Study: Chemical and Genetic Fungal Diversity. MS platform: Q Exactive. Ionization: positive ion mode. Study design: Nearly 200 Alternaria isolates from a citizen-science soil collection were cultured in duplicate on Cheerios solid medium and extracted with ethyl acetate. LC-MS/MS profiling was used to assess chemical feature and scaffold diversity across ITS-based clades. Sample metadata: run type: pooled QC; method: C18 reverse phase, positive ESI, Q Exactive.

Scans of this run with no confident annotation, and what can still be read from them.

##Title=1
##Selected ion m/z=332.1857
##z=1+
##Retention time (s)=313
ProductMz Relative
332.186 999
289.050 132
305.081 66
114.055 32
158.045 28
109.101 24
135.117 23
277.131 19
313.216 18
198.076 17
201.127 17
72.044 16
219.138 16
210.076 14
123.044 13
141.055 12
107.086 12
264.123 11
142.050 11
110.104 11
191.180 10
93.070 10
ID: Tentative composition C19H26NO4+.

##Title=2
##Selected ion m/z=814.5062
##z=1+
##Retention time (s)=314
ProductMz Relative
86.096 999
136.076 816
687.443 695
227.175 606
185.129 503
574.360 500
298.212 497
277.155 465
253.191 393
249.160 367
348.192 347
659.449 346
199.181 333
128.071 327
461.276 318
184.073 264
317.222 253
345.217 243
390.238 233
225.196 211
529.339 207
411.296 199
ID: Fragments with one fitting formula: 136.076 C8H10NO+, 128.071 C6H10NO2+, 86.096 C5H12N+.

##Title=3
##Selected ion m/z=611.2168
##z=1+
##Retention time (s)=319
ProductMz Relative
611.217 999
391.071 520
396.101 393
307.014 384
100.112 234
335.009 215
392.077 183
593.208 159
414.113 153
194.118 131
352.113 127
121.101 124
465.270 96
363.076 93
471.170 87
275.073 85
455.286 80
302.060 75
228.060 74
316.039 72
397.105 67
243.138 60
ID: Precursor loses H2O to 593.208. Fragments with one fitting formula: 121.101 C9H13+, 100.112 C6H14N+.

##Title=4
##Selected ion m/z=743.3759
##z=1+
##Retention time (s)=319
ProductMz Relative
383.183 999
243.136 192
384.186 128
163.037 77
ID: Tentative composition C42H56NaO10+.
Fragment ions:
  383.183 = C21H28NaO5+
  243.136 = C14H20NaO2+
  163.037 = C7H8NaO3+

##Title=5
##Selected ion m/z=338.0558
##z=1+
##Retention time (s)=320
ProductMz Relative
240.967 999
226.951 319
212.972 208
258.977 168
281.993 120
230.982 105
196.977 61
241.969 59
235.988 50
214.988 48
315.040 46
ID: Reads as inorganic or metal-containing ion.

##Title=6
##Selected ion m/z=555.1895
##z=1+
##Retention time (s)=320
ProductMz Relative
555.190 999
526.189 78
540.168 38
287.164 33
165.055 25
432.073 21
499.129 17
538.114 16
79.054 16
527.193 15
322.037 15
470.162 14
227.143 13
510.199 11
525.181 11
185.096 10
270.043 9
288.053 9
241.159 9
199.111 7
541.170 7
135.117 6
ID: Fragments with one fitting formula: 135.117 C10H15+, 79.054 C6H7+.

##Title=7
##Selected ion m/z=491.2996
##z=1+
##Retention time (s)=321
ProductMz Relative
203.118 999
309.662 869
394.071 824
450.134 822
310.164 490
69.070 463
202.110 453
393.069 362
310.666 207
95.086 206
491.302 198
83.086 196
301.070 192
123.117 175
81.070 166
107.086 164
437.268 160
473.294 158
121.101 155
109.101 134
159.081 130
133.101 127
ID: Composition C28H43O7+; not identified further. This scan alone may not settle the call. Much of the strong signal is not assigned to this ion.

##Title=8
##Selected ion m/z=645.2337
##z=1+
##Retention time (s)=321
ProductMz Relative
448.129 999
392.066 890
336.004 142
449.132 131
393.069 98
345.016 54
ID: Tentative composition C33H39O13+. The selected precursor is its M+2 isotope peak.

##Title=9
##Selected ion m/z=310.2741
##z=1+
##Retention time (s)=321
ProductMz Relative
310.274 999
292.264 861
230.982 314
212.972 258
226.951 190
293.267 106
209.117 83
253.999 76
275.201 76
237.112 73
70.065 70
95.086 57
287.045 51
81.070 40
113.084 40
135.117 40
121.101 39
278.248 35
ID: Composition C19H36NO2+; not identified further.

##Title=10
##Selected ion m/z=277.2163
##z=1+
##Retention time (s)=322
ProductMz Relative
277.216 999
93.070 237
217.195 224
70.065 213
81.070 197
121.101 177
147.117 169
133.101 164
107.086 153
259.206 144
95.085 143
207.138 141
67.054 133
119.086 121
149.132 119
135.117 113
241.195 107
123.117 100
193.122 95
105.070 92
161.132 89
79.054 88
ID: Precursor loses H2O to 259.206, 2 H2O to 241.195, C2H4O2 to 217.195. Fragments with one fitting formula: 161.132 C12H17+, 149.132 C11H17+, 147.117 C11H15+, 135.117 C10H15+, 133.101 C10H13+, 123.117 C9H15+, 121.101 C9H13+, 119.086 C9H11+, 107.086 C8H11+, 105.070 C8H9+, 95.085 C7H11+, 93.070 C7H9+, 81.070 C6H9+, 79.054 C6H7+, 70.065 C4H8N+, 67.054 C5H7+.

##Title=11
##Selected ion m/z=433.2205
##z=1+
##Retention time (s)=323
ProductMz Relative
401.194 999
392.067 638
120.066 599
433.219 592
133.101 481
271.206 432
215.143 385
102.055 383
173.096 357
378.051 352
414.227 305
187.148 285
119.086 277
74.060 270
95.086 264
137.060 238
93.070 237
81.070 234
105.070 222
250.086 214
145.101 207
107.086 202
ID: Precursor loses CH4O to 401.194. Fragments with one fitting formula: 145.101 C11H13+, 137.060 C8H9O2+, 133.101 C10H13+, 120.066 C4H10NO3+, 119.086 C9H11+, 107.086 C8H11+, 105.070 C8H9+, 102.055 C4H8NO2+, 95.086 C7H11+, 93.070 C7H9+, 81.070 C6H9+, 74.060 C3H8NO+.

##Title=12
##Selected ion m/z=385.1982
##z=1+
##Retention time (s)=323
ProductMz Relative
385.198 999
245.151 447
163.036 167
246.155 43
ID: Likely formula C21H30O5 ([M+Na]+, ion C21H30NaO5+).
Fragment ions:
  385.198 = C21H30NaO5+ (precursor)
  245.151 = C14H22NaO2+
  163.036 = C7H8NaO3+
Structure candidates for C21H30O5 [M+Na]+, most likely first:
  6% Talarolutin A, CC1CC(=O)C2=C(O1)OC1(C)CCC3C(C)(C)C(O)CC(=O)C3(C)C1C2
  4% CC1CC(=O)C2=C(O1)OC1(C)CCC3(O)C(C)(C)CCC(=O)C3(C)C1C2
  90% other

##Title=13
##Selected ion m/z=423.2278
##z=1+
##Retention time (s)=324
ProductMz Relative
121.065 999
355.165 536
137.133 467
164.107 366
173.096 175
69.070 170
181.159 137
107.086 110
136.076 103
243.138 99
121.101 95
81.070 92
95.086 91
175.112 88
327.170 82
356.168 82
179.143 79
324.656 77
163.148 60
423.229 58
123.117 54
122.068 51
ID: Tentatively Alternarizine B, COc1ccc(CC2C(=O)NC(Cc3ccc(OCC=C(C)C)cc3)C(=O)N2C)cc1 or a related isomer (C25H30N2O4, [M+H]+). Class: Carboxylic acids and derivatives.
Fragment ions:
  423.229 = C25H31N2O4+ (precursor)
  355.165 = C20H23N2O4+
  327.170 = C19H23N2O3+
  243.138 = C16H19O2+
  181.159 = C12H21O+
  179.143 = C12H19O+
  175.112 = C12H15O+
  173.096 = C12H13O+
  164.107 = C10H14NO+
  163.148 = C12H19+
  137.133 = C10H17+
  136.076 = C8H10NO+
  123.117 = C9H15+
  121.101 = C9H13+
  121.065 = C8H9O+
  107.086 = C8H11+
  95.086 = C7H11+
  81.070 = C6H9+
  69.070 = C5H9+
Structure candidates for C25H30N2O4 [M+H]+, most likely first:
  32% Alternarizine B, COc1ccc(CC2C(=O)NC(Cc3ccc(OCC=C(C)C)cc3)C(=O)N2C)cc1
  68% other

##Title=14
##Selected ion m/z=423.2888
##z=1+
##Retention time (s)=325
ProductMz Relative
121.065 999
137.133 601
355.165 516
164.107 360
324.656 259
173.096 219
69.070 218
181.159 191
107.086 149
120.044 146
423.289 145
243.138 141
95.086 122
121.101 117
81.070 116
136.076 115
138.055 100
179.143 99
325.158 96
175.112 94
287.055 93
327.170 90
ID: Tentative composition C28H39O3+. This scan alone may not settle the call.
Fragment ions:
  423.289 = C28H39O3+ (precursor)
  243.138 = C16H19O2+
  181.159 = C12H21O+
  179.143 = C12H19O+
  175.112 = C12H15O+
  173.096 = C12H13O+
  137.133 = C10H17+
  121.101 = C9H13+
  121.065 = C8H9O+
  107.086 = C8H11+
  95.086 = C7H11+
  81.070 = C6H9+
  69.070 = C5H9+

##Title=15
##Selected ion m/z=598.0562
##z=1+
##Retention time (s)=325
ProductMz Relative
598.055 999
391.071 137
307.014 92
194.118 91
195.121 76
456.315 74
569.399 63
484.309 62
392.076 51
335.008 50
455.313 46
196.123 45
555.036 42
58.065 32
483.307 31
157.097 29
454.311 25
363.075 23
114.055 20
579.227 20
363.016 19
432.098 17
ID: Fragments with one fitting formula: 157.097 C7H13N2O2+, 114.055 C5H8NO2+, 58.065 C3H8N+.

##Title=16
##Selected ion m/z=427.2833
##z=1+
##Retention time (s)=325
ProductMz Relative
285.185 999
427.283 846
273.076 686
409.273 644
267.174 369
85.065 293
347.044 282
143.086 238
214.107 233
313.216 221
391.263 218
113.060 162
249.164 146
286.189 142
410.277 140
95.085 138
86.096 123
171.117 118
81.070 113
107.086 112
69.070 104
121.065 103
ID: Precursor loses H2O to 409.273, 2 H2O to 391.263. Fragments with one fitting formula: 171.117 C13H15+, 143.086 C11H11+, 121.065 C8H9O+, 113.060 C6H9O2+, 107.086 C8H11+, 95.085 C7H11+, 86.096 C5H12N+, 85.065 C5H9O+, 81.070 C6H9+, 69.070 C5H9+.

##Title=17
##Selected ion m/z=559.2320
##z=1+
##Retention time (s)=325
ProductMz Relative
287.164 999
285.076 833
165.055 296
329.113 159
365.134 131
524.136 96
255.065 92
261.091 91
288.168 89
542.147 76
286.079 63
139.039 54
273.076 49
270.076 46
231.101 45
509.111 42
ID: Ranked ion formulas (unconfirmed): C25H39N2O10S+, score 0.26. Fragments with one fitting formula: 139.039 C7H7O3+.

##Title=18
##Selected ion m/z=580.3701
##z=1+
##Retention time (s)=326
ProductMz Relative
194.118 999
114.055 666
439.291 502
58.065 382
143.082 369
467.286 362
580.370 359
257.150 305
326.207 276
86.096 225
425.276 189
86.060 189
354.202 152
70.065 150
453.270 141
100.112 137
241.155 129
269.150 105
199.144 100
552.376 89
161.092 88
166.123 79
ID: Tentatively CCC(C)C1NC(=O)C2CCCN2C(=O)C(C(C)C)OC(=O)CCNC(=O)C(C)N(C)C(=O)C(C(C)C)N(C)C1=O or a related isomer (C29H49N5O7, [M+H]+). Class: Peptidomimetics.
Fragment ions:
  580.370 = C29H50N5O7+ (precursor)
  552.376 = C28H50N5O6+
  467.286 = C23H39N4O6+
  453.270 = C22H37N4O6+
  439.291 = C22H39N4O5+
  425.276 = C21H37N4O5+
  354.202 = C17H28N3O5+
  326.207 = C16H28N3O4+
  269.150 = C13H21N2O4+
  257.150 = C12H21N2O4+
  241.155 = C12H21N2O3+
  199.144 = C10H19N2O2+
  194.118 = C11H16NO2+
  166.123 = C10H16NO+
  161.092 = C6H13N2O3+
  143.082 = C6H11N2O2+
  114.055 = C5H8NO2+
  100.112 = C6H14N+
  86.096 = C5H12N+
  86.060 = C4H8NO+
  70.065 = C4H8N+
  58.065 = C3H8N+

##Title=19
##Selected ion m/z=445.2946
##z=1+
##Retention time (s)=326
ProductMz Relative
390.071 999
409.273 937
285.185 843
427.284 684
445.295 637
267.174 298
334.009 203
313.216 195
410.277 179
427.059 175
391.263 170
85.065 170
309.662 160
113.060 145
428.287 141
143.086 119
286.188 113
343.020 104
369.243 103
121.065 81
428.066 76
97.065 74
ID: Likely formula C27H40O5 ([M+H]+, ion C27H41O5+).
Fragment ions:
  445.295 = C27H41O5+ (precursor)
  427.284 = C27H39O4+
  409.273 = C27H37O3+
  391.263 = C27H35O2+
  369.243 = C24H33O3+
  313.216 = C21H29O2+
  285.185 = C19H25O2+
  267.174 = C19H23O+
  143.086 = C11H11+
  121.065 = C8H9O+
  113.060 = C6H9O2+
  97.065 = C6H9O+
  85.065 = C5H9O+

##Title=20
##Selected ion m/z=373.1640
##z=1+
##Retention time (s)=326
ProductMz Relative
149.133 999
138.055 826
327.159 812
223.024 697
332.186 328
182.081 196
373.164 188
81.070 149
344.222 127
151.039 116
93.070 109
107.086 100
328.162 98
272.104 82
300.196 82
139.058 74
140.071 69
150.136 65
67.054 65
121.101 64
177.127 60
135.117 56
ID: Tentative composition C21H25O6+. This scan alone may not settle the call.
Fragment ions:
  373.164 = C21H25O6+ (precursor)
  327.159 = C20H23O4+
  223.024 = C10H7O6+
  177.127 = C12H17O+
  151.039 = C8H7O3+
  149.133 = C11H17+
  135.117 = C10H15+
  121.101 = C9H13+
  107.086 = C8H11+
  93.070 = C7H9+
  81.070 = C6H9+
  67.054 = C5H7+

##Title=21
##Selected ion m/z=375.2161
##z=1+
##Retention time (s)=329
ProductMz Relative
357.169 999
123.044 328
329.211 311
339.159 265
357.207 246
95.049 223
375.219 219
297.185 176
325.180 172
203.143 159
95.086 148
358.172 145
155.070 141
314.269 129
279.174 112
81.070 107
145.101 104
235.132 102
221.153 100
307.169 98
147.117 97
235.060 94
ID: Likely formula C22H30O5 ([M+H]+, ion C22H31O5+). Class: Prenol lipids.
Fragment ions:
  375.219 = C22H31O5+ (precursor)
  357.207 = C22H29O4+
  329.211 = C21H29O3+
  325.180 = C21H25O3+
  307.169 = C21H23O2+
  297.185 = C20H25O2+
  279.174 = C20H23O+
  235.060 = C12H11O5+
  221.153 = C14H21O2+
  203.143 = C14H19O+
  155.070 = C8H11O3+
  147.117 = C11H15+
  145.101 = C11H13+
  123.044 = C7H7O2+
  95.086 = C7H11+
  95.049 = C6H7O+
  81.070 = C6H9+

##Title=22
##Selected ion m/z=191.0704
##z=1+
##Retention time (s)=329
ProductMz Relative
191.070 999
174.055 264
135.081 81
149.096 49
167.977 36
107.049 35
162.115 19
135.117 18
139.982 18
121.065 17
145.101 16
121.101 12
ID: Reads as calcium adduct ion (CaC5H15N2O3+).
